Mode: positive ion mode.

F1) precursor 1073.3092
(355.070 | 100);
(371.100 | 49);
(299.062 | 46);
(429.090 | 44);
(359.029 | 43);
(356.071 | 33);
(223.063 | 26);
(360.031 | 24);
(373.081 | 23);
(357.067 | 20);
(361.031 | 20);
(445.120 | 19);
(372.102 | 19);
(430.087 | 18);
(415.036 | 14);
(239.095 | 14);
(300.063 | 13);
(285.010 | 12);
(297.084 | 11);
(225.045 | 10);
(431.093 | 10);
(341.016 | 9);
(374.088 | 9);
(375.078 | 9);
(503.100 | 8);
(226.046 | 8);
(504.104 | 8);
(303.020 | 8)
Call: Likely siloxane background ion. Confidence 0.95. It comes off at 9.9 min.

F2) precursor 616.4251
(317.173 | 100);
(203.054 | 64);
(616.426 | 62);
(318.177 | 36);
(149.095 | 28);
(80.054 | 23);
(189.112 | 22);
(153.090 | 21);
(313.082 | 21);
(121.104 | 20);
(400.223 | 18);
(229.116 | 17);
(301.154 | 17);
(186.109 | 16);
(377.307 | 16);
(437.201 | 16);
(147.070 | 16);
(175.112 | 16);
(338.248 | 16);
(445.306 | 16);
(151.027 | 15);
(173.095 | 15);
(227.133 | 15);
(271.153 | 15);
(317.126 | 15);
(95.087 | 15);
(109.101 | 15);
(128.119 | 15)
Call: By mass alone: 109.101 C8H13+, 95.087 C7H11+. It comes off at 7.3 min.

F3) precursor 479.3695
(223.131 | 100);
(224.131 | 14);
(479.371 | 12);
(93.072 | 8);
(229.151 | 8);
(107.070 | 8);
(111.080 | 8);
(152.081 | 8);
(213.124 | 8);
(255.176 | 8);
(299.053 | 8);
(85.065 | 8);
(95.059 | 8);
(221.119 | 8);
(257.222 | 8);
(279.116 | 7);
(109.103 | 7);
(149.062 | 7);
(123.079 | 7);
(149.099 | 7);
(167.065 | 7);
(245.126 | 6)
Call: By mass alone: 107.070 C4H11O3+, 85.065 C5H9O+. It comes off at 7.9 min.

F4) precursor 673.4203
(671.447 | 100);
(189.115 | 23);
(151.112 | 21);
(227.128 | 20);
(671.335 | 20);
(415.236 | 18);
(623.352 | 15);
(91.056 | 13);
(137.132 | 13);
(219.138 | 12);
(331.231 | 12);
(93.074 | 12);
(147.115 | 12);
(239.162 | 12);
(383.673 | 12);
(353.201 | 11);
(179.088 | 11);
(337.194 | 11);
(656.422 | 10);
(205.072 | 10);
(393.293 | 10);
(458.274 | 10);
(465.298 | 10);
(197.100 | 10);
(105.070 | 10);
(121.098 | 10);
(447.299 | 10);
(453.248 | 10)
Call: By mass alone: 151.112 C10H15O+, 137.132 C10H17+, 105.070 C8H9+. It comes off at 5.9 min.

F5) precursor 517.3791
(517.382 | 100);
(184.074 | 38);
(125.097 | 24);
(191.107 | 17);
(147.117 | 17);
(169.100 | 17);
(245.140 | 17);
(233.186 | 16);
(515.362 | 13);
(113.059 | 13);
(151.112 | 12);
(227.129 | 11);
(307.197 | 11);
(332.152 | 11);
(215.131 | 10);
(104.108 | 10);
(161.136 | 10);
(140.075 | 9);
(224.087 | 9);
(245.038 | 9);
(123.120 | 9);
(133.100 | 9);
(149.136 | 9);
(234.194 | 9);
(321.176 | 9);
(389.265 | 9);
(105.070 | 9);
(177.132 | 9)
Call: By mass alone: 151.112 C10H15O+, 147.117 C11H15+, 125.097 C8H13O+, 105.070 C8H9+. It comes off at 6.1 min.

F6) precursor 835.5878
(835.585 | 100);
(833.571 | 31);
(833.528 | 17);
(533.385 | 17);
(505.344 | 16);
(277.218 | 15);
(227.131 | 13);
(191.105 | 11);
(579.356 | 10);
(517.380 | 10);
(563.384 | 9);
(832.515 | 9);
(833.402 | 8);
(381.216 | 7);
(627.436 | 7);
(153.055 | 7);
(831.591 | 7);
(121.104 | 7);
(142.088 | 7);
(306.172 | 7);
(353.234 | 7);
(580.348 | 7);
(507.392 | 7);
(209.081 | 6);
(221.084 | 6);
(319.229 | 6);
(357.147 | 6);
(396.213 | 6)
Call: By mass alone: 153.055 C8H9O3+. It comes off at 8.4 min.

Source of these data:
Organism or sample type: Homo sapiens
MS platform: maXis
This injection: side: Left; treatment: immunosuppressant therapy after organ transplant; material: face skin swab; clinical group: transplant recipients, chronic illness; method: reverse phase C18, ESI positive, maXis Impact HD; extract: methanol 100%; time: lab visit
Data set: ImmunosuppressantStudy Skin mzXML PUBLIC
